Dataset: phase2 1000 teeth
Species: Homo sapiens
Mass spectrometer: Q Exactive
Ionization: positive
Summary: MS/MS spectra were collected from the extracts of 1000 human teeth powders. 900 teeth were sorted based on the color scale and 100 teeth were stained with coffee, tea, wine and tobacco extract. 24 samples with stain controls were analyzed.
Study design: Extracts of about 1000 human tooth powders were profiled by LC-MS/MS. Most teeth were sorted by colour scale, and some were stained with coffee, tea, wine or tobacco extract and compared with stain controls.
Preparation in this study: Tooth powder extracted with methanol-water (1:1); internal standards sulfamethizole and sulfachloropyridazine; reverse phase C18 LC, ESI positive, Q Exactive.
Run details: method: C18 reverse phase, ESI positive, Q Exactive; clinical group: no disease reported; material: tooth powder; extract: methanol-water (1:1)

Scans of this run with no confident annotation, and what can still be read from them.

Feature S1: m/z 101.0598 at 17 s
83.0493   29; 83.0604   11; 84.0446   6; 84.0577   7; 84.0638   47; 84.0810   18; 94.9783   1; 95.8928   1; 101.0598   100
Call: Neutral losses: H2O to 83.0493. Small ions: 83.0493 C5H7O+.

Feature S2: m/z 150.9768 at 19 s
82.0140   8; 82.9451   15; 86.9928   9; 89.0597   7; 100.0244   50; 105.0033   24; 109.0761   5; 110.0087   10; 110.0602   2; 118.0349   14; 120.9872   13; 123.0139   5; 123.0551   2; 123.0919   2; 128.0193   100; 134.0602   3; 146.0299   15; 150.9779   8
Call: Not annotated.

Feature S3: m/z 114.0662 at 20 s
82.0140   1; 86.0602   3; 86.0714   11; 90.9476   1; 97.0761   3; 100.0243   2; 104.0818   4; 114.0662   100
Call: Ion formula C4H8N3O+; adduct and structure open.

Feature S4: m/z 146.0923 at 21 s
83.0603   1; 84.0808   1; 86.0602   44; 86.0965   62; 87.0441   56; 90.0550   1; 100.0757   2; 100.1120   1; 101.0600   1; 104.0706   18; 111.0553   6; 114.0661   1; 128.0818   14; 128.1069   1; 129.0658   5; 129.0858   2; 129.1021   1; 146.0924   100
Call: Ion formula C5H12N3O2+; adduct and structure open. Class: Carboxylic acids and derivatives.
Annotated peaks: 146.0924 precursor | 129.0658 C5H9N2O2+ loss of NH3 | 128.0818 C5H10N3O+ loss of H2O | 111.0553 C5H7N2O+ loss of H2O + NH3 | 104.0706 C4H10NO2+ loss of CH2N2 | 87.0441 C4H7O2+ loss of CH5N3 | 86.0602 C4H8NO+ loss of CH4N2O

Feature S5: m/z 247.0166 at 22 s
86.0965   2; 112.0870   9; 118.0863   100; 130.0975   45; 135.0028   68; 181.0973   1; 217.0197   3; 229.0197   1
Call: No confident match or formula.

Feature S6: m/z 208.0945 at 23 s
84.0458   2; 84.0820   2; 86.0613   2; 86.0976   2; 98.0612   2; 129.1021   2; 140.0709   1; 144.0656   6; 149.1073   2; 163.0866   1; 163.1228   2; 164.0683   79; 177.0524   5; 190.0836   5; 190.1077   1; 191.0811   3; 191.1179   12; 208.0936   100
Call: Ion C9H15NNaO3+, likely [M+Na]+ of C9H15NO3; structure open.
Annotated peaks: 208.0936 precursor | 190.0836 C9H13NNaO2+ loss of H2O | 177.0524 C8H10NaO3+ loss of CH5N | 164.0683 C7H11NNaO2+ loss of C2H4O | 144.0656 C6H10NO3+ loss of C3H5Na

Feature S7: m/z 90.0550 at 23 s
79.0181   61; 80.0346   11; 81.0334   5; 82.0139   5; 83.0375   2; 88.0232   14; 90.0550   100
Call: Ion formula probably C3H8NO2+.

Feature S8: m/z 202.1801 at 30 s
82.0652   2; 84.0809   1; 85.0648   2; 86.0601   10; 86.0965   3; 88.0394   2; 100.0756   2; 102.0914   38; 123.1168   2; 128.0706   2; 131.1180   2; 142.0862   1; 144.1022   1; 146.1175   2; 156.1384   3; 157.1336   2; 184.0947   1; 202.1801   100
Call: Tentatively 4-Hydroxy-1-(2-hydroxyethyl)-2,2,6,6-tetramethylpiperidine, CC1(C)CC(O)CC(C)(C)N1CCO (C11H23NO2, [M+H]+).
Annotated peaks: 202.1801 precursor | 156.1384 C9H18NO+ loss of C2H6O | 123.1168 C9H15+ loss of C2H9NO2 | 102.0914 C5H12NO+ | 100.0756 C5H10NO+ | 88.0394 C3H6NO2+ | 86.0965 C5H12N+ | 86.0601 C4H8NO+ | 85.0648 C5H9O+ | 82.0652 C5H8N+
Possible structures for C11H23NO2 [M+H]+ (probability): 4-Hydroxy-1-(2-hydroxyethyl)-2,2,6,6-tetramethylpiperidine, CC1(C)CC(O)CC(C)(C)N1CCO, p=52% | 1-ethoxy-2,2,6,6-tetramethylpiperidin-4-ol, CCON1C(C)(C)CC(O)CC1(C)C, p=9% | something else, p=39%
